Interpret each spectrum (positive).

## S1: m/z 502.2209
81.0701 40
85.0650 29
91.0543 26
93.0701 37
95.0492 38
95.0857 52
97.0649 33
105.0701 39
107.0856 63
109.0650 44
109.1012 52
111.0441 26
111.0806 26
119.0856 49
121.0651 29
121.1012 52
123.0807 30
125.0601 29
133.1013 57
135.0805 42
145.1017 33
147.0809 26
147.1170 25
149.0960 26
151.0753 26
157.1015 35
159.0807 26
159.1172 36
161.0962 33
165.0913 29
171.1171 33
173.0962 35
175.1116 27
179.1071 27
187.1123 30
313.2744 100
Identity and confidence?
C24H37ClNO8+; most likely C24H33ClO8 as [M+NH4]+. No structure assigned. This scan alone may not settle the call. Elutes at 598 s.

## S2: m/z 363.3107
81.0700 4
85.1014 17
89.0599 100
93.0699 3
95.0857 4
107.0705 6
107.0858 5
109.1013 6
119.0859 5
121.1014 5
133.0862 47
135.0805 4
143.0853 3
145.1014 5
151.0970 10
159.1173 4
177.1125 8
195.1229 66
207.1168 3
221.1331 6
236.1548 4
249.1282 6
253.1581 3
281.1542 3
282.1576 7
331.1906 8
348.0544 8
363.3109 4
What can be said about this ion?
Fragments: 195.1229 C8H19O5+, 85.1014 C6H13+. Tentatively 3,6,9,12-Tetraoxatetracosan-1-ol, CCCCCCCCCCCCOCCOCCOCCOCCO or a related isomer (C20H42O5, [M+H]+). Likely class: Organooxygen compounds. Elutes at 630 s.
Candidates for C20H42O5 [M+H]+, with the chance of each: 3,6,9,12-Tetraoxatetracosan-1-ol, CCCCCCCCCCCCOCCOCCOCCOCCO, p=0.29; 2-[2-[2-[2-(3-methylundecoxy)ethoxy]ethoxy]ethoxy]ethanol, CCCCCCCCC(C)CCOCCOCCOCCOCCO, p=0.03; not listed, p=0.68

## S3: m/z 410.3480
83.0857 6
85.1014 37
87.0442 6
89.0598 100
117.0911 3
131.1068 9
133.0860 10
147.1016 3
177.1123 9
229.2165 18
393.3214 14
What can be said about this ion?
Assigned ions: 393.3214 C21H45O6+, 131.1068 C7H15O2+, 85.1014 C6H13+. Tentatively 2-[2-[2-[2-(2-undecoxyethoxy)ethoxy]ethoxy]ethoxy]ethanol, CCCCCCCCCCCOCCOCCOCCOCCOCCO or a related isomer (C21H44O6, [M+NH4]+). Likely class: Organooxygen compounds. Elutes at 624 s.

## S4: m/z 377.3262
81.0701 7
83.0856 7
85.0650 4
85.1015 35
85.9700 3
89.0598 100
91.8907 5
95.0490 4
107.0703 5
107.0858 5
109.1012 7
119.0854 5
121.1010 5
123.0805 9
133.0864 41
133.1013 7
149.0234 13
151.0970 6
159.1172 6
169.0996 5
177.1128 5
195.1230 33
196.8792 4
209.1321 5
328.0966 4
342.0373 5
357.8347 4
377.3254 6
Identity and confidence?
Tentatively 2-[2-[2-(2-tridecoxyethoxy)ethoxy]ethoxy]ethanol, CCCCCCCCCCCCCOCCOCCOCCOCCO or a related isomer (C21H44O5, [M+H]+). Likely class: Organooxygen compounds. Elutes at 650 s.
Candidates for C21H44O5 [M+H]+, with the chance of each: 2-[2-[2-(2-tridecoxyethoxy)ethoxy]ethoxy]ethanol, CCCCCCCCCCCCCOCCOCCOCCOCCO, p=0.60; not listed, p=0.40

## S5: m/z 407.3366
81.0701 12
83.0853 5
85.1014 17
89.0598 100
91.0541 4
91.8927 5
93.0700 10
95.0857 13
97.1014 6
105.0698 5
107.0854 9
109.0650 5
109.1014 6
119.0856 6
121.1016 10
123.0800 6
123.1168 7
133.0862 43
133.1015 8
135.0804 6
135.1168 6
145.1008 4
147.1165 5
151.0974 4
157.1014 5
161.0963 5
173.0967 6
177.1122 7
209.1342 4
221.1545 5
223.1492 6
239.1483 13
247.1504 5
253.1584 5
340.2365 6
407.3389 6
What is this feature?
Fragments: 239.1483 C10H23O6+, 121.1016 C9H13+, 95.0857 C7H11+, 93.0700 C7H9+, 85.1014 C6H13+, 81.0701 C6H9+. Tentatively Laureth-5, CCCCCCCCCCCCOCCOCCOCCOCCOCCO or a related isomer (C22H46O6, [M+H]+). Likely class: Organooxygen compounds. Elutes at 645 s.
Candidates for C22H46O6 [M+H]+, with the chance of each: Laureth-5, CCCCCCCCCCCCOCCOCCOCCOCCOCCO, p=0.29; not listed, p=0.71

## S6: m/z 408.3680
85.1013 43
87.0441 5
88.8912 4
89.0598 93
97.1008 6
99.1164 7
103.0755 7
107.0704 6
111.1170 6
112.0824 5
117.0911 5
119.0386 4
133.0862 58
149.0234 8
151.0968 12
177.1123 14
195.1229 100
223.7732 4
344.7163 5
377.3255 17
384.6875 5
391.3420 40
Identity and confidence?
Peaks explained: 391.3420 C22H47O5+, 195.1229 C8H19O5+, 85.1013 C6H13+. Tentatively 2-[2-[2-(2-tetradecoxyethoxy)ethoxy]ethoxy]ethanol, CCCCCCCCCCCCCCOCCOCCOCCOCCO or a related isomer (C22H46O5, [M+NH4]+). Elutes at 654 s.
Candidates for C22H46O5 [M+NH4]+, with the chance of each: 2-[2-[2-(2-tetradecoxyethoxy)ethoxy]ethoxy]ethanol, CCCCCCCCCCCCCCOCCOCCOCCOCCO, p=0.55; not listed, p=0.45

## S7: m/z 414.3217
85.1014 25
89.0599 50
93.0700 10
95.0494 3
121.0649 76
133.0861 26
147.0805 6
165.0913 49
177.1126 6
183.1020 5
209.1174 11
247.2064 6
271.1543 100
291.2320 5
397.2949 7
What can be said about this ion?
C23H44NO5+; most likely C23H40O5 as [M+NH4]+. No structure assigned. Elutes at 631 s.
Candidates for C23H40O5 [M+NH4]+, with the chance of each: CCCCCCC(C)(C)c1ccc(OCCOCCOCCOCCO)cc1, p=0.30; not listed, p=0.70

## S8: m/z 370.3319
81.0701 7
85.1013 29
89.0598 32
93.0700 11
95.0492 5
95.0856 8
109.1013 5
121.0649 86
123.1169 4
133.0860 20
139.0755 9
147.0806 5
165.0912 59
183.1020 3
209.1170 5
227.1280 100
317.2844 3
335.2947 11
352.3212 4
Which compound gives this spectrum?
Ion formula probably C22H44NO3+. Elutes at 632 s.

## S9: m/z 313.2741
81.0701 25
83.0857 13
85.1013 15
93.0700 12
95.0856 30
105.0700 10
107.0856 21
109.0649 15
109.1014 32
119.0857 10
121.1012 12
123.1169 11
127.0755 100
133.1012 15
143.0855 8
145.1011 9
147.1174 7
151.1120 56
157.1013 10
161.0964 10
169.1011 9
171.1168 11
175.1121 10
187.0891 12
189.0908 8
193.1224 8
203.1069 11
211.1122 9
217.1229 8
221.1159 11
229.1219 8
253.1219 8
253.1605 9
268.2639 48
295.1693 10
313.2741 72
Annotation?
Assigned ions: 151.1120 C10H15O+, 127.0755 C7H11O2+, 109.1014 C8H13+, 95.0856 C7H11+. Ion formula probably C19H37O3+. Elutes at 563 s.

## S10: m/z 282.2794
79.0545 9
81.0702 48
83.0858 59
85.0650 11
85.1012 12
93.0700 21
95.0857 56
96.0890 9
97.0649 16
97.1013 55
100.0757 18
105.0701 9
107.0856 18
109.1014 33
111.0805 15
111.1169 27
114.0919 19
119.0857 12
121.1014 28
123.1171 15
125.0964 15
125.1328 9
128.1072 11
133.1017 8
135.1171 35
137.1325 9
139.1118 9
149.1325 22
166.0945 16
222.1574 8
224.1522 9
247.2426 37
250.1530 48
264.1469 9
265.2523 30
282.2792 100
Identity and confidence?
Fragment formulas: 97.1013 C7H13+, 95.0857 C7H11+, 83.0858 C6H11+, 81.0702 C6H9+. A weak lead: FA 18:1 amide, C18H35NO, [M+H]+. Elutes at 614 s.

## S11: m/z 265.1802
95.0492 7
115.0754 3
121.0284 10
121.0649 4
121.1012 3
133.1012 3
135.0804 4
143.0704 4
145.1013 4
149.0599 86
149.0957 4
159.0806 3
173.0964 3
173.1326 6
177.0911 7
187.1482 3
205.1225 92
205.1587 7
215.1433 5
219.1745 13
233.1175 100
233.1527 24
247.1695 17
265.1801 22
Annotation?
Fragments: 247.1695 C16H23O2+, 219.1745 C15H23O+, 205.1225 C13H17O2+, 149.0599 C9H9O2+. C16H25O3+; most likely C16H24O3 as [M+H]+. No structure assigned. Elutes at 574 s.

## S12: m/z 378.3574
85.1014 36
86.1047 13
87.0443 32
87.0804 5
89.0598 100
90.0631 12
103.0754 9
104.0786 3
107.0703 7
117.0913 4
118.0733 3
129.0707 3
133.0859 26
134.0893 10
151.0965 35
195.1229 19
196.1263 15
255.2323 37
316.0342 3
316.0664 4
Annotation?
Assigned ions: 151.0965 C6H15O4+, 103.0754 C5H11O2+, 87.0443 C4H7O2+, 85.1014 C6H13+. Tentatively 2-[2-(2-pentadecoxyethoxy)ethoxy]ethanol, CCCCCCCCCCCCCCCOCCOCCOCCO or a related isomer (C21H44O4, [M+NH4]+). Likely class: Organooxygen compounds. Elutes at 655 s.
Candidates for C21H44O4 [M+NH4]+, with the chance of each: 2-[2-(2-pentadecoxyethoxy)ethoxy]ethanol, CCCCCCCCCCCCCCCOCCOCCOCCO, p=0.28; not listed, p=0.72

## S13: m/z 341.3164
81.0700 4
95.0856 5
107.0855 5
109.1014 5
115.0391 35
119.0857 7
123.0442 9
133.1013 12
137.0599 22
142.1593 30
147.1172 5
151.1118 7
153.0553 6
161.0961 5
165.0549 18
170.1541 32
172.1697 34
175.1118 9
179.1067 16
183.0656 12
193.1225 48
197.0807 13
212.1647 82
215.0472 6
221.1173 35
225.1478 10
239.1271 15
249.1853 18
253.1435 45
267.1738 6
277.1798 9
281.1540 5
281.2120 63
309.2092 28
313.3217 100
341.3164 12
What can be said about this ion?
Fragments: 313.3217 C19H41N2O+, 212.1647 C12H22NO2+, 172.1697 C10H22NO+, 170.1541 C10H20NO+, 142.1593 C9H20N+, 137.0599 C8H9O2+. C20H41N2O2+; most likely C20H40N2O2 as [M+H]+. No structure assigned. Elutes at 627 s.

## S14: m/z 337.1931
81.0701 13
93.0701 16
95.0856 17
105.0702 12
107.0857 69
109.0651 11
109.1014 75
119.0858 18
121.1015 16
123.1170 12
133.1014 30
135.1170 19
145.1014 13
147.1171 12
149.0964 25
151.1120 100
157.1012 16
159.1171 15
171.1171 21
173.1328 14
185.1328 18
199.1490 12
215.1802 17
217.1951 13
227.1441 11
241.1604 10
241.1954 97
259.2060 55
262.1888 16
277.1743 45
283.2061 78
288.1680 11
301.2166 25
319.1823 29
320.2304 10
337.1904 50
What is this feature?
Formula candidates: C20H30ClO2+ (score 0.38, explains 91%). Mass differences fit H2O to 319.1823, HCl to 301.2166. By mass alone: 151.1120 C10H15O+, 149.0964 C10H13O+, 133.1014 C10H13+, 109.1014 C8H13+, 107.0857 C8H11+. Elutes at 618 s.

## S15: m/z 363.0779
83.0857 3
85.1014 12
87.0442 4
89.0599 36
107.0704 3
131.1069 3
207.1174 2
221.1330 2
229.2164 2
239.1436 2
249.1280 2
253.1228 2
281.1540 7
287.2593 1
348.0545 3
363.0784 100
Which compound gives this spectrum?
Formula candidates: C10H19O14+ (score 0.45, explains 61%); C21H16O4P+ (score 0.25, explains 64%). By mass alone: 131.1069 C7H15O2+, 107.0704 C4H11O3+, 89.0599 C4H9O2+, 87.0442 C4H7O2+, 85.1014 C6H13+. Possible markers: 89.0599 (polyethylene glycol unit). Elutes at 638 s.

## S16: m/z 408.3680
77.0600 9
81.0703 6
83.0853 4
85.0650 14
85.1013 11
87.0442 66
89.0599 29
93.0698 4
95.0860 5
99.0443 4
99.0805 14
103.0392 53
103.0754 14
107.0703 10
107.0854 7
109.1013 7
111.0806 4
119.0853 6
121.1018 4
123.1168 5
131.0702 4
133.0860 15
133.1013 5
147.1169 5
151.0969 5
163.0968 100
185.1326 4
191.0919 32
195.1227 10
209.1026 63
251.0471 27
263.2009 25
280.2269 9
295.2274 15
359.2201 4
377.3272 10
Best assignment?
C22H50NO5+; most likely C22H46O5 as [M+NH4]+. No structure assigned. This scan alone may not settle the call. Elutes at 647 s.
Candidates for C22H46O5 [M+NH4]+, with the chance of each: 2-[2-[2-(2-tetradecoxyethoxy)ethoxy]ethoxy]ethanol, CCCCCCCCCCCCCCOCCOCCOCCOCCO, p=0.21; not listed, p=0.79

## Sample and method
Source given for the study: Ocean Environmental Samples
Acquired on: Q Exactive
Method: Q Exactive
Dataset: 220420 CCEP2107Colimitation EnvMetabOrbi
Keywords: Ocean
Repository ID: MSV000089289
